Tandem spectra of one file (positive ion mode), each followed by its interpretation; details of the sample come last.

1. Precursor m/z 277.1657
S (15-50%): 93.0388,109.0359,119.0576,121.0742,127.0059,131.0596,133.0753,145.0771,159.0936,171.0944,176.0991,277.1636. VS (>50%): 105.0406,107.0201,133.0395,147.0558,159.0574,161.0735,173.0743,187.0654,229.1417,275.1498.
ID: By mass alone: 133.0753 C8H9N2+, 131.0596 C8H7N2+. Observed at 238 s.

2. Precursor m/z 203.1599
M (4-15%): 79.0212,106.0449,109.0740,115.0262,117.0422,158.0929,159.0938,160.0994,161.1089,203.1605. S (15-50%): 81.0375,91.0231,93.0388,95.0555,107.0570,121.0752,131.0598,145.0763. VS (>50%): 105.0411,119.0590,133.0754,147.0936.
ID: Not annotated. Observed at 228 s.

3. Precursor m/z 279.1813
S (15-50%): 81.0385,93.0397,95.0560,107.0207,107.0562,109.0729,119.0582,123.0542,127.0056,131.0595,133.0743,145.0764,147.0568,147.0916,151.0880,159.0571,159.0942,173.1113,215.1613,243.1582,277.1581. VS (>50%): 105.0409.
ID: By mass alone: 147.0916 C9H11N2+, 145.0764 C9H9N2+. Observed at 215 s.

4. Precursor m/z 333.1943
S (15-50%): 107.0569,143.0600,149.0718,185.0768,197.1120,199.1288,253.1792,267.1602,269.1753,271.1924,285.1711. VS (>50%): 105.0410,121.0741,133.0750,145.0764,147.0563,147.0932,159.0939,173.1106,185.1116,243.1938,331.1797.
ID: By mass alone: 145.0764 C9H9N2+, 143.0600 C9H7N2+. Observed at 222 s.

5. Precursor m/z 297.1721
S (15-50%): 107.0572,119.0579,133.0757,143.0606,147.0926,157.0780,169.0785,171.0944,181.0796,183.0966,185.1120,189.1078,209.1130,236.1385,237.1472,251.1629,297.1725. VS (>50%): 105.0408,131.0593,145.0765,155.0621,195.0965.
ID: By mass alone: 145.0765 C9H9N2+, 143.0606 C9H7N2+, 133.0757 C8H9N2+. Observed at 237 s.

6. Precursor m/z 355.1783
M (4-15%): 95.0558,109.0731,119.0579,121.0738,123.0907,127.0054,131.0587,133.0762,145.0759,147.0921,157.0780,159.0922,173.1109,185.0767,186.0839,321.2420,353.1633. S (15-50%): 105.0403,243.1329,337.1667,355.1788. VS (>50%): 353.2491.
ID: Mass differences fit H2O to 337.1667. By mass alone: 147.0921 C9H11N2+, 145.0759 C9H9N2+, 133.0762 C8H9N2+. Observed at 236 s.

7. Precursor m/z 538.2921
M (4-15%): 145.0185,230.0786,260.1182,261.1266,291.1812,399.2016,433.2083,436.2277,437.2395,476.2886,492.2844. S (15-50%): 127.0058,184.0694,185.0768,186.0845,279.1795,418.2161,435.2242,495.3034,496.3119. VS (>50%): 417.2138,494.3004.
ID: Mass differences fit CO2 to 494.3004, CH2O2 to 492.2844. Observed at 214 s.

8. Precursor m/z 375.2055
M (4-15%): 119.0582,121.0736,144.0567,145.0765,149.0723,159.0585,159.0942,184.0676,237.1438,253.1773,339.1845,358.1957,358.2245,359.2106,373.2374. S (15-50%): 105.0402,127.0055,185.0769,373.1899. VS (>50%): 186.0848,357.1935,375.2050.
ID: Mass differences fit H2O to 357.1935, 2 H2O to 339.1845. Observed at 223 s.

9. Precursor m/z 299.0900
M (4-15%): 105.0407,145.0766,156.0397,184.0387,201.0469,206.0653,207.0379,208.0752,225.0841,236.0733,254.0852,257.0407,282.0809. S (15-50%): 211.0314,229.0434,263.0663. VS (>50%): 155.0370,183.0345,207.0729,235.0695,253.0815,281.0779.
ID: Ion formula probably C17H15O5+. Some main peaks are unassigned, so the spectrum may be mixed. Observed at 218 s.

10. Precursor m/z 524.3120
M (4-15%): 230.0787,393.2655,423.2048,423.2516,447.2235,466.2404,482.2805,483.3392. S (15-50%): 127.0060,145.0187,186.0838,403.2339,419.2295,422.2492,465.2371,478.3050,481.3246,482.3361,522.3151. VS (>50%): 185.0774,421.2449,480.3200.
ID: Mass differences fit CO2 to 480.3200, CH2O2 to 478.3050, C3H9N to 465.2371. Observed at 221 s.

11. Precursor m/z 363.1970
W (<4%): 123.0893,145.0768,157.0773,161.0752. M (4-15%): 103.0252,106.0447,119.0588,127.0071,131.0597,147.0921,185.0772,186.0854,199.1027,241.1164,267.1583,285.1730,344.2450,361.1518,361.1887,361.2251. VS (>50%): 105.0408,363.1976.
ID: By mass alone: 147.0921 C9H11N2+, 131.0597 C8H7N2+. Observed at 218 s.

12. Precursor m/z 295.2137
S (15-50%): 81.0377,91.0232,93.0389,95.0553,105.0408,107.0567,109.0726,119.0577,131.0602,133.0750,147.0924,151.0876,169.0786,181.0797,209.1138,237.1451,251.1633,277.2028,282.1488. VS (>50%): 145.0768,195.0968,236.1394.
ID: Mass differences fit H2O to 277.2028, C3H9N to 236.1394. By mass alone: 131.0602 C8H7N2+. Observed at 229 s.

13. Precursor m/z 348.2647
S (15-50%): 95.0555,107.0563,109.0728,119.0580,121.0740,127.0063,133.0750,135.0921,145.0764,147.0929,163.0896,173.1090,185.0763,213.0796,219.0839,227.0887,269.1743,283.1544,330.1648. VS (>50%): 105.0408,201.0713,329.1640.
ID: By mass alone: 145.0764 C9H9N2+, 135.0921 C8H11N2+. Observed at 233 s.

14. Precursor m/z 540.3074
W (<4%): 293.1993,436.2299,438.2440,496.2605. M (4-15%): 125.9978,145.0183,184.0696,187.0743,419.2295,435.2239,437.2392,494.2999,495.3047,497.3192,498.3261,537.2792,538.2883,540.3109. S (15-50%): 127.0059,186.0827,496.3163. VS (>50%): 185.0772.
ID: Mass differences fit CO2 to 496.3163, CH2O2 to 494.2999. Observed at 219 s.

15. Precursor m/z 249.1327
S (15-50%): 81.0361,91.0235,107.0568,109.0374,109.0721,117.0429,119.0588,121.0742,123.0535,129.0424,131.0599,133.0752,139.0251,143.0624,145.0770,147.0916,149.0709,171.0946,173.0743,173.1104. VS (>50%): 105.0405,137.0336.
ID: By mass alone: 147.0916 C9H11N2+, 133.0752 C8H9N2+, 131.0599 C8H7N2+. Observed at 227 s.

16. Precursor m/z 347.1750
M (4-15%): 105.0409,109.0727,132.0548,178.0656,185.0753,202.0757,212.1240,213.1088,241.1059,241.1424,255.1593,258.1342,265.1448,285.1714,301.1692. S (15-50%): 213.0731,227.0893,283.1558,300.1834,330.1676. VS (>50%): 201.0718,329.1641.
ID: Mass differences fit H2O to 329.1641, CH2O2 to 301.1692. Observed at 234 s.

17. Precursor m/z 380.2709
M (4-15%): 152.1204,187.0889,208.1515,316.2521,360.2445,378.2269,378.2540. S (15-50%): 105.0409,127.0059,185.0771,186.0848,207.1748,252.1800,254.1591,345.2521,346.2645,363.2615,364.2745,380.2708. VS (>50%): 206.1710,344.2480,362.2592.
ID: Mass differences fit H2O to 362.2592, 2 H2O to 344.2480. Observed at 220 s.

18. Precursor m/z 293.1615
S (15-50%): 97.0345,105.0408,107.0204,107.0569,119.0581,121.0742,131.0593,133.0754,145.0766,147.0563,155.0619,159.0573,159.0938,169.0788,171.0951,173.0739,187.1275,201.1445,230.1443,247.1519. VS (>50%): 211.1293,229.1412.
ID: By mass alone: 133.0754 C8H9N2+. Observed at 216 s.

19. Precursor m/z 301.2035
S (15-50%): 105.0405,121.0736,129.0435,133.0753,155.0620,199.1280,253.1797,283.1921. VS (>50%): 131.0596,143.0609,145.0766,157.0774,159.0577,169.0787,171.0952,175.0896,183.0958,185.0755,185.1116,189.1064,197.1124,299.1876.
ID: Mass differences fit H2O to 283.1921. By mass alone: 133.0753 C8H9N2+, 131.0596 C8H7N2+. Observed at 239 s.

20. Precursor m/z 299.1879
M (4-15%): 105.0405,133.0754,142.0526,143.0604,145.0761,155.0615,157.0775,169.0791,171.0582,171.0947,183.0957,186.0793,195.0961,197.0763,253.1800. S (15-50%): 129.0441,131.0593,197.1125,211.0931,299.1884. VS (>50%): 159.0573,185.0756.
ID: By mass alone: 145.0761 C9H9N2+, 143.0604 C9H7N2+, 133.0754 C8H9N2+, 129.0441 C8H5N2+. Observed at 240 s.

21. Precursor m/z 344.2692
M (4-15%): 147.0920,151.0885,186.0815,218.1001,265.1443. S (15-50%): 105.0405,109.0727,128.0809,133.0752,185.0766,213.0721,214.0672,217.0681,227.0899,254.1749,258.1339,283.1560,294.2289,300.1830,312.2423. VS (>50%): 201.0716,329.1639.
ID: Mass differences fit CH4O to 312.2423. By mass alone: 147.0920 C9H11N2+, 133.0752 C8H9N2+. Observed at 234 s.

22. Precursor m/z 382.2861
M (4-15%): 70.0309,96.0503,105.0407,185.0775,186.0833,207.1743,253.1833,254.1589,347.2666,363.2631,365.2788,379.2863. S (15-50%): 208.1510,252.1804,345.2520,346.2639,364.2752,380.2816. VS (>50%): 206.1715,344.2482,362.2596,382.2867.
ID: Mass differences fit H2O to 364.2752, 2 H2O to 346.2639. Observed at 221 s.

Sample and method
Sample origin: Clitocybe nebularis
Instrument: impact HD
Sample metadata: material: mushroom fruiting body tissue; extract: methanol; setting: wild collected, mushroom festival, rural
Study: Mount Pisgah Mushrooms 2019 Samples
Keywords: Mushrooms, Mount Pisgah
Accession: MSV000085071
